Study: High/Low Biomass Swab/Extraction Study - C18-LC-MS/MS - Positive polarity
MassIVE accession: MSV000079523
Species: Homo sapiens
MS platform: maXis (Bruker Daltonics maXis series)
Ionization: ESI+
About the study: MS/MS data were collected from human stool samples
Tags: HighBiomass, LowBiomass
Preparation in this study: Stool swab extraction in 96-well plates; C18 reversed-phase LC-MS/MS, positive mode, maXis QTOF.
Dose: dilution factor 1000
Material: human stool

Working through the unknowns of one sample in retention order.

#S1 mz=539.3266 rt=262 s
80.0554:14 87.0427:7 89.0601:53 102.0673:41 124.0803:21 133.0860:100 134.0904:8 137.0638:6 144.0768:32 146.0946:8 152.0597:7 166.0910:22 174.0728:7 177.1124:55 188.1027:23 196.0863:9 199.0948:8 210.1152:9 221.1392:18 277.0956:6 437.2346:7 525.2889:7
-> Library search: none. No formula scored well. Small ions: 89.0601 C4H9O2+, 87.0427 C4H7O2+.

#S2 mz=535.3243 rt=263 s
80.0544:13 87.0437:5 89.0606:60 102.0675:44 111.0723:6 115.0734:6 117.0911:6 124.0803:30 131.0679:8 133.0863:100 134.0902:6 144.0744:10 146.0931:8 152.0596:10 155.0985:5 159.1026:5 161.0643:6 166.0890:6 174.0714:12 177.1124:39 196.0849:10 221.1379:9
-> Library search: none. No formula scored well. Small ions: 89.0606 C4H9O2+, 87.0437 C4H7O2+.

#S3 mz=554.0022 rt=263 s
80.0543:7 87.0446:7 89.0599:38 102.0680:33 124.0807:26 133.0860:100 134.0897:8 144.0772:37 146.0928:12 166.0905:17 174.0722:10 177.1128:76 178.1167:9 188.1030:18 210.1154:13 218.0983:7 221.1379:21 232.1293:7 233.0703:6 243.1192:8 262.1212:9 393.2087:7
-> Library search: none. No formula scored well. Small ions: 89.0599 C4H9O2+, 87.0446 C4H7O2+.

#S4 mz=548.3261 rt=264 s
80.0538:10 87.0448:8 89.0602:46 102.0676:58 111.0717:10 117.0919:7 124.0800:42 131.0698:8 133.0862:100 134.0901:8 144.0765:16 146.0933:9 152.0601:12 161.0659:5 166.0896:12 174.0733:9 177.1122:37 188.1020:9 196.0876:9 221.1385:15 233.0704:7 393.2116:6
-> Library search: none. No formula scored well. Small ions: 89.0602 C4H9O2+, 87.0448 C4H7O2+.

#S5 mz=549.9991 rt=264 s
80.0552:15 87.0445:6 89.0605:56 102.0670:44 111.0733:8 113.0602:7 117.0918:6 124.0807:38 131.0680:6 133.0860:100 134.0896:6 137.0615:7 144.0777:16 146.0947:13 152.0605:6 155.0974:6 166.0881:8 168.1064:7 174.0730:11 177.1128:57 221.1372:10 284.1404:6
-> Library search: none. No formula scored well. Small ions: 89.0605 C4H9O2+, 87.0445 C4H7O2+.

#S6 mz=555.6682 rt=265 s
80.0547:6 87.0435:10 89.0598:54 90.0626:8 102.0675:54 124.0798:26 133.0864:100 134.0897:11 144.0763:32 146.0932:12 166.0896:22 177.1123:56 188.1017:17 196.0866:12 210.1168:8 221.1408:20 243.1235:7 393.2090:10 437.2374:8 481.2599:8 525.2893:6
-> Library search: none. No formula scored well. Small ions: 89.0598 C4H9O2+, 87.0435 C4H7O2+.

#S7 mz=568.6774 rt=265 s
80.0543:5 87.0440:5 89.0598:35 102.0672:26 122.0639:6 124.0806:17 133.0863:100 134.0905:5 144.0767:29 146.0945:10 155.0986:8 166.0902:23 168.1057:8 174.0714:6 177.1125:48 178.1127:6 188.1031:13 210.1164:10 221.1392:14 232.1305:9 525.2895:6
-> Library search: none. No formula scored well. Small ions: 89.0598 C4H9O2+, 87.0440 C4H7O2+.

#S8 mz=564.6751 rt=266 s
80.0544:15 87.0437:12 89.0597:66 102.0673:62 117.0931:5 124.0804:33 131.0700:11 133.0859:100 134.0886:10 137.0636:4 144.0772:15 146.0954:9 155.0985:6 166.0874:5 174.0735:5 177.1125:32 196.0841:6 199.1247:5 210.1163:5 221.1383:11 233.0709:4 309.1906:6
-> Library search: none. No formula scored well. Small ions: 89.0597 C4H9O2+, 87.0437 C4H7O2+.

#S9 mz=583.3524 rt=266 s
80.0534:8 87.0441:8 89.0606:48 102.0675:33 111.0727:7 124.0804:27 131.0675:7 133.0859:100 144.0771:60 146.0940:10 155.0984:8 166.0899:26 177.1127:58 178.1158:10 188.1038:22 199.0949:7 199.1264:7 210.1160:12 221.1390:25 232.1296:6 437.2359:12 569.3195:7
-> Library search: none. No formula scored well. Small ions: 89.0606 C4H9O2+, 87.0441 C4H7O2+.

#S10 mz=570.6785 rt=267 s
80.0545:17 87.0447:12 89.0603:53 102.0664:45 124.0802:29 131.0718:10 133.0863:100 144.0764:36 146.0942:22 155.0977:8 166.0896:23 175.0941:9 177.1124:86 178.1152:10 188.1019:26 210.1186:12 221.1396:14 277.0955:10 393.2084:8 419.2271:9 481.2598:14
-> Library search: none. No formula scored well. Small ions: 89.0603 C4H9O2+, 87.0447 C4H7O2+.

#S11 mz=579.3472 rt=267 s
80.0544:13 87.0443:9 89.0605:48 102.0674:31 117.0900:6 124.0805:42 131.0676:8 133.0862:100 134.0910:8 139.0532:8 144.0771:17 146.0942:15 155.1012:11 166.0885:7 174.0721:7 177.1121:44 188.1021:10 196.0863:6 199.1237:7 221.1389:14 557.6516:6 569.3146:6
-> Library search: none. No formula scored well. Small ions: 89.0605 C4H9O2+, 87.0443 C4H7O2+.

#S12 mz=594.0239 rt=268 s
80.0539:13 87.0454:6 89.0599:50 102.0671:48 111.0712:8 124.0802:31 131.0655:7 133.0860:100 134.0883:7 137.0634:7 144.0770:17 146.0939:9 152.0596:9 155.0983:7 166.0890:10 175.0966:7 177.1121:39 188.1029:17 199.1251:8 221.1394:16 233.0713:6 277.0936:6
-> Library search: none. No formula scored well. Small ions: 89.0599 C4H9O2+, 87.0454 C4H7O2+.

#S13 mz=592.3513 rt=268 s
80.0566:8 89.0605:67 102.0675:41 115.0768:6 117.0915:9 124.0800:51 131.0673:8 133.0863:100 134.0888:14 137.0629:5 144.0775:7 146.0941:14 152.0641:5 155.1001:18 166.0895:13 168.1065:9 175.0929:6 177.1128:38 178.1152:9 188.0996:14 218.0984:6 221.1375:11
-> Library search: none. No formula scored well. Small ions: 115.0768 C6H11O2+, 89.0605 C4H9O2+.

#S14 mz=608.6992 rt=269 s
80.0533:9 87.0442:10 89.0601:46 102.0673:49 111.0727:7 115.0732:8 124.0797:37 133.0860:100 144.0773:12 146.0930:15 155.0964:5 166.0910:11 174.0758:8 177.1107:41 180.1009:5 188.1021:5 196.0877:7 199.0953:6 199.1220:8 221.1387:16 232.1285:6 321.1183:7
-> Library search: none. No formula scored well. Small ions: 89.0601 C4H9O2+, 87.0442 C4H7O2+.

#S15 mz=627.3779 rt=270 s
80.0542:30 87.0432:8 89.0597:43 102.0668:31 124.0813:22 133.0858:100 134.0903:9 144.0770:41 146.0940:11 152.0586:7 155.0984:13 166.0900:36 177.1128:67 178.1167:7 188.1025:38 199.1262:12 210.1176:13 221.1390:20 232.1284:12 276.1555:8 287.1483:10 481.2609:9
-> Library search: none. No formula scored well. Small ions: 89.0597 C4H9O2+, 87.0432 C4H7O2+.

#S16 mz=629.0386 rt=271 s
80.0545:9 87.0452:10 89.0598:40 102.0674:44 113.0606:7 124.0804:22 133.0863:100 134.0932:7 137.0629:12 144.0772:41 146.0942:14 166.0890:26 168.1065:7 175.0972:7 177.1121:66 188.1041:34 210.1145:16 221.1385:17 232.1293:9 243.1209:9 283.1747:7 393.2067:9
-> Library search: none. No formula scored well. Small ions: 89.0598 C4H9O2+, 87.0452 C4H7O2+.

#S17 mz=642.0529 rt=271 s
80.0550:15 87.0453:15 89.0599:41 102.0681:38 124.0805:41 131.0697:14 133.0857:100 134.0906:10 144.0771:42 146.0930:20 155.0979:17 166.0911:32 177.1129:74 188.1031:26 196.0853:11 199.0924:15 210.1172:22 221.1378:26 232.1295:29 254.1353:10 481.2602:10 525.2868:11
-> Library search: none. No formula scored well. Small ions: 89.0599 C4H9O2+, 87.0453 C4H7O2+.

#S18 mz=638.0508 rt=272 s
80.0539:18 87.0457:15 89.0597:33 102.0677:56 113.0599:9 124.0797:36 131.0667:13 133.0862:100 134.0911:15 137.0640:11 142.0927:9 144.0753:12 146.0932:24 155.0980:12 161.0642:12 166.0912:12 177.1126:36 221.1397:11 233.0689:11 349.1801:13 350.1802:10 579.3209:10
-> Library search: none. No formula scored well. Small ions: 89.0597 C4H9O2+.

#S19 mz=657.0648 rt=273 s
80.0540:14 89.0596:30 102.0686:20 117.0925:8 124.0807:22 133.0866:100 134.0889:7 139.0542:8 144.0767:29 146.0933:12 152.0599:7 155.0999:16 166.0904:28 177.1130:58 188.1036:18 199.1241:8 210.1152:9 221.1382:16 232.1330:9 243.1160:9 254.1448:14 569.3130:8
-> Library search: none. No formula scored well. Small ions: 117.0925 C6H13O2+, 89.0596 C4H9O2+.

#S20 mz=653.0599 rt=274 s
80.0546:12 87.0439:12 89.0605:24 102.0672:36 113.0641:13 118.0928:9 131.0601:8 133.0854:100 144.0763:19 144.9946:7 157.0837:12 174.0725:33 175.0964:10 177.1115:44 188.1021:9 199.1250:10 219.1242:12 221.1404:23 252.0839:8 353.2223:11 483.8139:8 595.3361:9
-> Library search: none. No formula scored well. Small ions: 89.0605 C4H9O2+, 87.0439 C4H7O2+.

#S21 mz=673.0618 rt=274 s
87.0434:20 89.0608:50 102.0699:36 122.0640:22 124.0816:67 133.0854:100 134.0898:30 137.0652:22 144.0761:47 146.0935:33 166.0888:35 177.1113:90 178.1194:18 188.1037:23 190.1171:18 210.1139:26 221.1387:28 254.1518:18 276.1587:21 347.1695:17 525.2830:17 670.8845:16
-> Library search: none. No formula scored well. Small ions: 89.0608 C4H9O2+, 87.0434 C4H7O2+.

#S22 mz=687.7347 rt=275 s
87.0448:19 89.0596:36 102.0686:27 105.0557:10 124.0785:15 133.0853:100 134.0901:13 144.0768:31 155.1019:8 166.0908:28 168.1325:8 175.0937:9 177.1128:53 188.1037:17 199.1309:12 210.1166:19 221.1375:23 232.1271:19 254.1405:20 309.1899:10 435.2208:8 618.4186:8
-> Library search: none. No formula scored well. Small ions: 89.0596 C4H9O2+, 87.0448 C4H7O2+.
